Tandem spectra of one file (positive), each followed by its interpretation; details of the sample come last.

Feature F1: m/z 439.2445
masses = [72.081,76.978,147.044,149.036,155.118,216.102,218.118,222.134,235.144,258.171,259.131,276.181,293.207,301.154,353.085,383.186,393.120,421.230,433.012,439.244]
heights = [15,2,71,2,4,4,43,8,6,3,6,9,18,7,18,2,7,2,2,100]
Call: Small ions: 155.118 C8H15N2O+, 72.081 C4H10N+. Formula: undetermined. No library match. Elutes at 4.5 min.

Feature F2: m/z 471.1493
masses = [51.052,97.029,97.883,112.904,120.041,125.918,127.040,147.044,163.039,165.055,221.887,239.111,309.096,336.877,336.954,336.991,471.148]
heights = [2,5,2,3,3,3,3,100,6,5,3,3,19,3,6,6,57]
ann = ["","C5H5O2+","","","","","","C9H7O2+","C9H7O3+","C9H9O3+","","","","","","","C21H27O12+ (precursor)"]
Call: [M+H-H2O]+ of C21H28O13; probably O=C(C=Cc1ccc(O)cc1)OCC1OC(O)C(OC2OC(CO)C(O)C(O)C2O)C(O)C1O or a near isomer. Class: Cinnamic acids and derivatives. Confidence 0.80. Elutes at 3.4 min.

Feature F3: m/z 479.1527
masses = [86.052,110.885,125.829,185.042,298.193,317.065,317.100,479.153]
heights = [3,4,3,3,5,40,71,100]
ann = ["","","","C6H10NaO5+","","","C15H18NaO6+","C21H28NaO11+ (precursor)"]
Call: Ion formula probably C21H28NaO11+. Confidence 0.89. Elutes at 3.9 min.

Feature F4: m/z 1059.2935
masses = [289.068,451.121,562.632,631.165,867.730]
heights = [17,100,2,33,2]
ann = ["C13H14NaO6+","C19H24NaO11+","","",""]
Call: Ion formula probably C47H56NaO26+. Another ion of the same compound would help confirm this. Confidence 0.80. Elutes at 4.8 min.

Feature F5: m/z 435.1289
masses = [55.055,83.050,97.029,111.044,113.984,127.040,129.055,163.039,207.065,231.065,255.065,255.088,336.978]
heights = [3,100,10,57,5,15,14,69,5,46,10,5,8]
ann = ["","C5H7O+","C5H5O2+","C6H7O2+","","C6H7O3+","C6H9O3+","C9H7O3+","C11H11O4+","C13H11O4+","C15H11O4+","",""]
Call: Ion formula probably C21H23O10+. Confidence 0.77. Elutes at 3.5 min.

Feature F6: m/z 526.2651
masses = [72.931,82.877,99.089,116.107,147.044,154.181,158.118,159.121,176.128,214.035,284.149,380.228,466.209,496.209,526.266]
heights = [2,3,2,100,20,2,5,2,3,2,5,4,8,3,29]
ann = ["","","","","C9H7O2+","","C8H16NO2+","","","","C14H22NO5+","","C23H32NO9+ loss of C3H8O","","C26H40NO10+ (precursor)"]
Call: Ion formula probably C26H40NO10+. Another ion of the same compound would help confirm this. Confidence 0.71. Elutes at 4.7 min.

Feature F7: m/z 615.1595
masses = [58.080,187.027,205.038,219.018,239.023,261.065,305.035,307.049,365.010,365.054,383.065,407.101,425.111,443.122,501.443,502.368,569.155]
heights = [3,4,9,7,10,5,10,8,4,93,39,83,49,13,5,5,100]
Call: Losses from the precursor: CH2O2 to 569.155. Formula candidates: C26H32ClN2O13+ (91% of fragment height). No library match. Elutes at 4.1 min.

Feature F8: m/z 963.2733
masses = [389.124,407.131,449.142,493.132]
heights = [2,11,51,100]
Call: Ion formula C44H51O24+; adduct and structure open. This scan alone may not settle the call. Elutes at 4.8 min.

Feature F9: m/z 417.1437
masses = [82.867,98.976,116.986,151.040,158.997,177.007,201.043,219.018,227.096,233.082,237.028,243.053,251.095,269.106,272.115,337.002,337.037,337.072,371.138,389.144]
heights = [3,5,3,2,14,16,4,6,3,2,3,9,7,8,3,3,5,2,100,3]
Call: Likely metal adduct ion. Confidence 0.61. Elutes at 4.5 min.

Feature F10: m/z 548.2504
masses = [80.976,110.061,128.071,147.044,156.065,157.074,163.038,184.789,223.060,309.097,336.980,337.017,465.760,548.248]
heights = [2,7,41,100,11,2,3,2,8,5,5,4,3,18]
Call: Small ions: 156.065 C7H10NO3+, 128.071 C6H10NO2+. Formula candidates: C28H38NO10+ (66% of fragment height). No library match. Elutes at 3.7 min.

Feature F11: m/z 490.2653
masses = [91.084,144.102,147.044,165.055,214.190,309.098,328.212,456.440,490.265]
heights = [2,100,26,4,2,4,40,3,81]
ann = ["","","C9H7O2+","C9H9O3+","","","C17H30NO5+","","C23H40NO10+ (precursor)"]
Call: Ion formula probably C23H40NO10+. This scan alone may not settle the call. Confidence 0.75. Elutes at 3.4 min.

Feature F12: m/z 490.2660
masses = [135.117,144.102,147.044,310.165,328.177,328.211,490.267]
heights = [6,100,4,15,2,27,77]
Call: Small ions: 144.102 C7H14NO2+, 135.117 C10H15+. Formula candidates: C23H40NO10+ (81% of fragment height). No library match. Elutes at 1.9 min.

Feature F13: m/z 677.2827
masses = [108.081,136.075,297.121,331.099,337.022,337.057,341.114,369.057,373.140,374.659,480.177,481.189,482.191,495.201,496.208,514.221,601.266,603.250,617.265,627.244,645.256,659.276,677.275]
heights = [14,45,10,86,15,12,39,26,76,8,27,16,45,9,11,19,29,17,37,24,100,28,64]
ann = ["C7H10N+","C8H10NO+","C14H19NO6+•","","","","C18H17N2O5+","C14H13N2O10+","C19H21N2O6+","","C25H26N3O7+","C28H25N4O4+","C25H28N3O7+","C28H31O8+","C26H30N3O7+","","C33H37N4O7+ loss of C2H4O3","","","C34H35N4O8+ loss of CH6O2","C34H37N4O9+ loss of CH4O","","C35H41N4O10+ (precursor)"]
Call: Ion formula probably C35H41N4O10+. Confidence 0.65. Elutes at 4.6 min.

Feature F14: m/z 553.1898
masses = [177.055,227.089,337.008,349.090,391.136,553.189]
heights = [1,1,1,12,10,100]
ann = ["C10H9O3+","C9H16NaO5+","","C15H18NaO8+","C18H24NaO8+","C24H34NaO13+ (precursor)"]
Call: Ion formula probably C24H34NaO13+. Confidence 0.82. Elutes at 3.7 min.

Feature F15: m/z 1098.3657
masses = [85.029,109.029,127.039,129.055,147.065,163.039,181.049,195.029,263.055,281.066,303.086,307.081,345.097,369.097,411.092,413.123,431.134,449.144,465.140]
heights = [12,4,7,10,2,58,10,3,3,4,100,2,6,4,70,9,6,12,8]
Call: Small ions: 129.055 C6H9O3+, 127.039 C6H7O3+, 85.029 C4H5O2+. Formula: undetermined. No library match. Elutes at 4.8 min.

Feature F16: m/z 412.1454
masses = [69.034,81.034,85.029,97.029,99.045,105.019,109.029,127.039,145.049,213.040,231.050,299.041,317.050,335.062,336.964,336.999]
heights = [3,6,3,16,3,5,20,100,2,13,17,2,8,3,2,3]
ann = ["","C5H5O+","","C5H5O2+","","C3H5O4+","C6H5O2+","C6H7O3+","","C9H9O6+","C9H11O7+","","C12H13O10+ loss of C3H13NO2","","",""]
Call: Ion formula probably C15H26NO12+. Confidence 0.82. Elutes at 3.8 min.

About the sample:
Sample origin: Citrus limonia
Instrument: Orbitrap Fusion
Setting: botanical garden, adult live plants
Material: leaf
Study: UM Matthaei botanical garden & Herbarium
Keywords: Plant peptides
